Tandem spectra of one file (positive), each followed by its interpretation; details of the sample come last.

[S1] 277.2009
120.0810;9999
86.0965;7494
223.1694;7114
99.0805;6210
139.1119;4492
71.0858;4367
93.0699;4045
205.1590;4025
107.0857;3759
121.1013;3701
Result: Neutral losses: 3 H2O to 223.1694. Small ions: 120.0810 C8H10N+, 107.0857 C8H11+, 93.0699 C7H9+, 86.0965 C5H12N+, 71.0858 C5H11+. Often a marker: 120.0810 (phenylalanine immonium), 86.0965 (leucine or isoleucine immonium); isomers are possible. No confident formula. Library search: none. RT = 182 s

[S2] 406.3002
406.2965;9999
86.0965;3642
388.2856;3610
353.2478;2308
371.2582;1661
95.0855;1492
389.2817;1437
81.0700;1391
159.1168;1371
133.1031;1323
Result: Small ions: 86.0965 C5H12N+, 81.0700 C6H9+. Often a marker: 86.0965 (leucine or isoleucine immonium); isomers are possible. Tentative formulas, best first: C21H44NO4S+, score 0.28. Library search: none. RT = 201 s

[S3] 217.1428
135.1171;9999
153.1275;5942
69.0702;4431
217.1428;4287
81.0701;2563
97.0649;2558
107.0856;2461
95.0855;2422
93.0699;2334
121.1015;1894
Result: [M+H]+ of C11H20O4, probably Undecanedioic acid, O=C(O)CCCCCCCCCC(=O)O. Confidence 0.84. RT = 219 s.
Possible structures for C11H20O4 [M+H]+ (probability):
- Undecanedioic acid, O=C(O)CCCCCCCCCC(=O)O (0.84)
- none of these (0.16)
Fragment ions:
- m/z 69.0702 C5H9+
- m/z 81.0701 C6H9+
- m/z 93.0699 C7H9+
- m/z 95.0855 C7H11+
- m/z 97.0649 C6H9O+
- m/z 107.0856 C8H11+
- m/z 135.1171 C10H15+ (CH6O4 lost)
- m/z 153.1275 C10H17O+ (CH2O2 + H2O lost)
- m/z 217.1428 C11H21O4+ precursor

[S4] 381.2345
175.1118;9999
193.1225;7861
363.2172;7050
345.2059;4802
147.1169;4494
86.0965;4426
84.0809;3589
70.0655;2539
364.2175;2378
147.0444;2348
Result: Small ions: 147.1169 C11H15+, 86.0965 C5H12N+, 84.0809 C5H10N+, 70.0655 C4H8N+. Often a marker: 86.0965 (leucine or isoleucine immonium), 84.0809 (lysine or pipecolate immonium), 70.0655 (proline immonium); isomers are possible. No confident formula. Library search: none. RT = 191 s

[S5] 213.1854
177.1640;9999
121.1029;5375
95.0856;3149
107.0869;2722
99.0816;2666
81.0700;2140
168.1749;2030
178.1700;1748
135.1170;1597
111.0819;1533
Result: Likely formula C13H24O2 ([M+H]+, ion C13H25O2+). Confidence 0.87. RT = 194 s.
Fragment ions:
- m/z 81.0700 C6H9+
- m/z 95.0856 C7H11+
- m/z 99.0816 C6H11O+
- m/z 107.0869 C8H11+
- m/z 111.0819 C7H11O+
- m/z 135.1170 C10H15+ (C3H10O2 lost)
- m/z 177.1640 C13H21+ (2 H2O lost)

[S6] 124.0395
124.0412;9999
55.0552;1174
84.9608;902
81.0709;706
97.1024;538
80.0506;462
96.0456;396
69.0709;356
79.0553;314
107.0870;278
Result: Neutral losses: CO to 96.0456, CO2 to 80.0506. Small ions: 96.0456 C5H6NO+, 80.0506 C5H6N+, 55.0552 C4H7+. No confident formula. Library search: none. RT = 218 s

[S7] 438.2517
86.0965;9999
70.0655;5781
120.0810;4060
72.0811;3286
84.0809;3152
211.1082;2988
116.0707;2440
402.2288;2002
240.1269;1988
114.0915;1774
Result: Neutral losses: 2 H2O to 402.2288. Small ions: 120.0810 C8H10N+, 116.0707 C5H10NO2+, 86.0965 C5H12N+, 84.0809 C5H10N+, 72.0811 C4H10N+, 70.0655 C4H8N+. Often a marker: 120.0810 (phenylalanine immonium), 86.0965 (leucine or isoleucine immonium), 84.0809 (lysine or pipecolate immonium); isomers are possible. No confident formula. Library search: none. RT = 185 s

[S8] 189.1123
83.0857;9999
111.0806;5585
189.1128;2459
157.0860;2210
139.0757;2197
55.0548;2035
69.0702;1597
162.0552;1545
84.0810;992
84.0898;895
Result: [M+H]+ of C9H16O4; a weak lead is Azelaic acid, O=C(O)CCCCCCCC(=O)O or something close to it. Confidence 0.51. RT = 190 s.
Possible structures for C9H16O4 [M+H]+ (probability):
- Suberic acid monomethyl ester, COC(=O)CCCCCCC(=O)O (0.08)
- Azelaic acid, O=C(O)CCCCCCCC(=O)O (0.04)
- none of these (0.88)
Fragment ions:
- m/z 55.0548 C4H7+
- m/z 69.0702 C5H9+
- m/z 83.0857 C6H11+
- m/z 111.0806 C7H11O+ (C2H6O3 lost)
- m/z 139.0757 C8H11O2+ (CH6O2 lost)
- m/z 157.0860 C8H13O3+ (CH4O lost)
- m/z 189.1128 C9H17O4+ precursor

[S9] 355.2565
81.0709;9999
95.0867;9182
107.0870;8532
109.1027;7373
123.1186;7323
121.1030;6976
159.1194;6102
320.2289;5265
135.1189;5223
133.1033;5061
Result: Small ions: 109.1027 C8H13+, 107.0870 C8H11+, 95.0867 C7H11+, 81.0709 C6H9+. No confident formula. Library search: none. RT = 213 s

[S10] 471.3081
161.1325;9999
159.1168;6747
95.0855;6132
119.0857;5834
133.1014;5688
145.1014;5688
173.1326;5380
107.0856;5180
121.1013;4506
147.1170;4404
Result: Likely formula C29H42O5 ([M+H]+, ion C29H43O5+). Confidence 0.85. RT = 221 s.
Fragment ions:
- m/z 95.0855 C7H11+
- m/z 107.0856 C8H11+
- m/z 119.0857 C9H11+
- m/z 133.1014 C10H13+
- m/z 145.1014 C11H13+
- m/z 147.1170 C11H15+
- m/z 159.1168 C12H15+
- m/z 161.1325 C12H17+
- m/z 173.1326 C13H17+

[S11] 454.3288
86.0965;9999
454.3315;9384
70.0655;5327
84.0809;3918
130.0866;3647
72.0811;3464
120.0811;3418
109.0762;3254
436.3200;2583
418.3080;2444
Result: Best ion formula, uncertain: C24H44N3O5+. Another ion of the same compound would help confirm this. Confidence 0.72. RT = 183 s.
Fragment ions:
- m/z 70.0655 C4H8N+
- m/z 72.0811 C4H10N+
- m/z 84.0809 C5H10N+
- m/z 86.0965 C5H12N+
- m/z 109.0762 C6H9N2+
- m/z 120.0811 C8H10N+
- m/z 130.0866 C6H12NO2+
- m/z 418.3080 C24H40N3O3+ (2 H2O lost)
- m/z 436.3200 C24H42N3O4+ (H2O lost)
- m/z 454.3315 C24H44N3O5+ precursor

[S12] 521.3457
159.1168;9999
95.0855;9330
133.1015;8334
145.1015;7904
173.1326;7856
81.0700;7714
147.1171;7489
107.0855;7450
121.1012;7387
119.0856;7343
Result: Small ions: 147.1171 C11H15+, 145.1015 C11H13+, 133.1015 C10H13+, 119.0856 C9H11+, 81.0700 C6H9+. No confident formula. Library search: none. RT = 222 s

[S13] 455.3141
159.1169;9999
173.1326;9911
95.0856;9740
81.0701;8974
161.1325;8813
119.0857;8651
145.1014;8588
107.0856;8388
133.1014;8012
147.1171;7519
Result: Small ions: 147.1171 C11H15+, 145.1014 C11H13+, 133.1014 C10H13+, 119.0857 C9H11+, 107.0856 C8H11+, 95.0856 C7H11+, 81.0701 C6H9+. Tentative formulas, best first: C24H43N2O6+, score 0.12. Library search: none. RT = 212 s

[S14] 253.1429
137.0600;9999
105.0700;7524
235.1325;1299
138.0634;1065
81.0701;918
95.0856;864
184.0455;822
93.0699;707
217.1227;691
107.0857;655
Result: Likely formula C14H20O4 ([M+H]+, ion C14H21O4+). Confidence 0.76. RT = 218 s.
Possible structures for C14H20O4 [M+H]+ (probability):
- Pestalotioprolide F, CC1CCCC(O)C=CC=CC(O)C=CC(=O)O1 (0.07)
- CCCCCC(=O)OC12C=CC(=O)CC1OCC2 (0.03)
- none of these (0.90)
Fragment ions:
- m/z 81.0701 C6H9+
- m/z 93.0699 C7H9+
- m/z 95.0856 C7H11+
- m/z 105.0700 C8H9+
- m/z 107.0857 C8H11+
- m/z 137.0600 C8H9O2+
- m/z 217.1227 C14H17O2+ (2 H2O lost)
- m/z 235.1325 C14H19O3+ (H2O lost)

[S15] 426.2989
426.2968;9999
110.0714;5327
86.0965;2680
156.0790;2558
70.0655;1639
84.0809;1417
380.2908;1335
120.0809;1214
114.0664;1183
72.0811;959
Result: Small ions: 120.0809 C8H10N+, 86.0965 C5H12N+, 84.0809 C5H10N+, 72.0811 C4H10N+, 70.0655 C4H8N+. Often a marker: 120.0809 (phenylalanine immonium), 86.0965 (leucine or isoleucine immonium), 84.0809 (lysine or pipecolate immonium); isomers are possible. Tentative formulas, best first: C22H40N3O5+, score 0.16. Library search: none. RT = 195 s

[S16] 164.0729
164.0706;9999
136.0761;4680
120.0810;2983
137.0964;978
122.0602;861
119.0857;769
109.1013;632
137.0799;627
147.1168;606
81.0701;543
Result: No confident formula. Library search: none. RT = 178 s

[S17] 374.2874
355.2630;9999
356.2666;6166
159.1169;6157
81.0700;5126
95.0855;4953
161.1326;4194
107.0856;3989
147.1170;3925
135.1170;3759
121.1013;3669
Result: Best ion formula, uncertain: C20H40NO5+. A better scan would help confirm this. Confidence 0.63. RT = 222 s.
Fragment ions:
- m/z 81.0700 C6H9+
- m/z 95.0855 C7H11+
- m/z 107.0856 C8H11+
- m/z 135.1170 C10H15+
- m/z 147.1170 C11H15+
- m/z 159.1169 C12H15+
- m/z 161.1326 C12H17+

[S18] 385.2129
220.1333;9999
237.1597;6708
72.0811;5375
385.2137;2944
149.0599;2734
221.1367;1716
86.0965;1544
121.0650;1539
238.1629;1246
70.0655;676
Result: The ion is C22H29N2O4+. A better scan would help confirm this. Confidence 0.94. RT = 184 s.
Fragment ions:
- m/z 70.0655 C4H8N+
- m/z 72.0811 C4H10N+
- m/z 86.0965 C5H12N+
- m/z 121.0650 C8H9O+
- m/z 149.0599 C9H9O2+
- m/z 220.1333 C13H18NO2+
- m/z 237.1597 C13H21N2O2+
- m/z 385.2137 C22H29N2O4+ precursor

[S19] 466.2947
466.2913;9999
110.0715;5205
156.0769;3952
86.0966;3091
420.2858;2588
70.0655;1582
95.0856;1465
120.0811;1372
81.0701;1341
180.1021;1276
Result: Small ions: 120.0811 C8H10N+, 95.0856 C7H11+, 86.0966 C5H12N+, 81.0701 C6H9+, 70.0655 C4H8N+. Often a marker: 120.0811 (phenylalanine immonium), 86.0966 (leucine or isoleucine immonium), 70.0655 (proline immonium); isomers are possible. Tentative formulas, best first: C22H45NO7P+, score 0.16; C24H40N3O6+, score 0.08. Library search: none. RT = 200 s

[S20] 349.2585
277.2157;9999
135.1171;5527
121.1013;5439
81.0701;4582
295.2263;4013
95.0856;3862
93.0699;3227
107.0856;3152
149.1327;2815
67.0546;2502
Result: Neutral losses: 3 H2O to 295.2263. Small ions: 149.1327 C11H17+, 135.1171 C10H15+, 107.0856 C8H11+, 95.0856 C7H11+, 93.0699 C7H9+, 81.0701 C6H9+, 67.0546 C5H7+. No confident formula. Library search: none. RT = 179 s

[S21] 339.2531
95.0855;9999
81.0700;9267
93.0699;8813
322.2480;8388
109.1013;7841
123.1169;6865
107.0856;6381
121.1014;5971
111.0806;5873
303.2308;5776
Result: Neutral losses: 2 H2O to 303.2308. Small ions: 123.1169 C9H15+, 109.1013 C8H13+, 107.0856 C8H11+, 93.0699 C7H9+, 81.0700 C6H9+. No confident formula. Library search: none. RT = 242 s

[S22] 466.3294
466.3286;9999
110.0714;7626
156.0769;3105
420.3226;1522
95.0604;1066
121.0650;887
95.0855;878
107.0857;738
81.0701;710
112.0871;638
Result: Best ion formula, uncertain: C25H44N3O5+. Confidence 0.53. RT = 233 s.
Possible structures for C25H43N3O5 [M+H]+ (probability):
- O=C(O)CCCCCCCCCCCCCCCCCC(=O)NC(Cc1cnc[nH]1)C(=O)O (in silico) (0.10)
- none of these (0.90)
Fragment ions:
- m/z 81.0701 C6H9+
- m/z 95.0604 C5H7N2+
- m/z 95.0855 C7H11+
- m/z 107.0857 C8H11+
- m/z 110.0714 C5H8N3+
- m/z 112.0871 C5H10N3+
- m/z 121.0650 C8H9O+
- m/z 156.0769 C6H10N3O2+
- m/z 420.3226 C24H42N3O3+ (CH2O2 lost)
- m/z 466.3286 C25H44N3O5+ precursor

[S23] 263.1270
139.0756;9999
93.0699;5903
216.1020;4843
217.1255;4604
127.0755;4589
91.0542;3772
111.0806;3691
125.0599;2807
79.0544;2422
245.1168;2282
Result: Neutral losses: H2O to 245.1168. Small ions: 93.0699 C7H9+, 79.0544 C6H7+. No confident formula. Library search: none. RT = 181 s

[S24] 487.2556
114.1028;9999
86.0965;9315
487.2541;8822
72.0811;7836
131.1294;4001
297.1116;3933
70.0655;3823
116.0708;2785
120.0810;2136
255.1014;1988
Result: Small ions: 131.1294 C5H15N4+, 120.0810 C8H10N+, 116.0708 C5H10NO2+, 86.0965 C5H12N+, 72.0811 C4H10N+, 70.0655 C4H8N+. Often a marker: 120.0810 (phenylalanine immonium), 86.0965 (leucine or isoleucine immonium), 70.0655 (proline immonium); isomers are possible. Tentative formulas, best first: C25H35N4O6+, score 0.34; C22H39N4O6S+, score 0.09. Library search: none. RT = 182 s

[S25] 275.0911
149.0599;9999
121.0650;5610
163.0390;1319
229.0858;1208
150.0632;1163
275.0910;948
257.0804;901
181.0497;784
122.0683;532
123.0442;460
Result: [M+H]+ of C15H14O5; a weak lead is 5'-Hydroxy-O-desmethylangolensin, CC(C(=O)c1cc(O)c(O)cc1O)c1ccc(O)cc1 or something close to it. Class: Stilbenes. Confidence 0.51. RT = 209 s.
Possible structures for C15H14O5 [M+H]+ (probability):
- 6'-Hydroxy-O-desmethylangolensin, CC(C(=O)c1c(O)cc(O)cc1O)c1ccc(O)cc1 (0.27)
- 3'-Hydroxy-O-desmethylangolensin, CC(C(=O)c1ccc(O)c(O)c1O)c1ccc(O)cc1 (0.17)
- 5'-Hydroxy-O-desmethylangolensin, CC(C(=O)c1cc(O)c(O)cc1O)c1ccc(O)cc1 (0.14)
- 2,5-dihydroxy-4-[1-(4-hydroxyphenyl)ethyl]benzoic acid, CC(c1ccc(O)cc1)c1cc(O)c(C(=O)O)cc1O (0.04)
- none of these (0.38)
Fragment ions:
- m/z 121.0650 C8H9O+
- m/z 123.0442 C7H7O2+
- m/z 149.0599 C9H9O2+
- m/z 163.0390 C9H7O3+
- m/z 181.0497 C9H9O4+ (C6H6O lost)
- m/z 229.0858 C14H13O3+ (CH2O2 lost)
- m/z 257.0804 C15H13O4+ (H2O lost)
- m/z 275.0910 C15H15O5+ precursor

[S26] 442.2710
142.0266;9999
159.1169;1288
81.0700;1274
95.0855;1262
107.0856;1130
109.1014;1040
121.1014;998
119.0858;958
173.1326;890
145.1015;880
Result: Small ions: 159.1169 C12H15+, 145.1015 C11H13+, 119.0858 C9H11+, 109.1014 C8H13+, 107.0856 C8H11+, 81.0700 C6H9+. Tentative formulas, best first: C23H41NO5P+, score 0.31; C25H36N3O4+, score 0.11. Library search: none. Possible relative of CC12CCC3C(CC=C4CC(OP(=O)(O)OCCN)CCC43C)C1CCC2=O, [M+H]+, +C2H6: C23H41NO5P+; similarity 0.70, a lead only. RT = 236 s

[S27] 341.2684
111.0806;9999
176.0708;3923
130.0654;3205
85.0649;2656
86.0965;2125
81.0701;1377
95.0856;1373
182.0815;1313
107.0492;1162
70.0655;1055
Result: Small ions: 130.0654 C9H8N+, 95.0856 C7H11+, 86.0965 C5H12N+, 81.0701 C6H9+, 70.0655 C4H8N+. Often a marker: 130.0654 (indole methylene), 86.0965 (leucine or isoleucine immonium); isomers are possible. No confident formula. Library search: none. RT = 185 s

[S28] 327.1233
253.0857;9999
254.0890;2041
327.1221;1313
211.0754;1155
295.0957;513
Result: Likely formula C19H18O5 ([M+H]+, ion C19H19O5+). Confidence 0.81. RT = 244 s.
Fragment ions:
- m/z 211.0754 C14H11O2+
- m/z 253.0857 C16H13O3+ (C3H6O2 lost)
- m/z 295.0957 C18H15O4+ (CH4O lost)
- m/z 327.1221 C19H19O5+ precursor

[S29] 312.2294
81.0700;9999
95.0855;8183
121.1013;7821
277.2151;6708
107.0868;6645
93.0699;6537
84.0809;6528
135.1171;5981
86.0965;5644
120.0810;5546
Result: Tentative formulas, best first: C21H30NO+, score 0.55; C16H30N3O3+, score 0.09. If right, neutral C21H29NO, [M+H]+. Under C21H30NO+: peaks explained: 135.1171 C10H15+, 120.0810 C8H10N+, 107.0868 C8H11+, 95.0855 C7H11+, 93.0699 C7H9+, 86.0965 C5H12N+, 84.0809 C5H10N+, 81.0700 C6H9+. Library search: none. RT = 185 s

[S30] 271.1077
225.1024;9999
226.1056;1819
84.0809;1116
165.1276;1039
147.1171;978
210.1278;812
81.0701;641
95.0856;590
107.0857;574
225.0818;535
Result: Best ion formula, uncertain: C15H15N2O3+. Confidence 0.56. RT = 192 s.
Fragment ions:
- m/z 81.0701 C6H9+
- m/z 84.0809 C5H10N+
- m/z 95.0856 C7H11+
- m/z 107.0857 C8H11+
- m/z 225.1024 C14H13N2O+ (CH2O2 lost)

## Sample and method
Organism or sample type: Mus musculus
Instrument: Q-Exactive
Preparation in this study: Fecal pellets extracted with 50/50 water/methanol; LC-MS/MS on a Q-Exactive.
Material: feces
Medium: high-fat diet
Genotype: LDLR knockout
Extract: 50/50 water/methanol
Study: Mouse Fecal Metabolites
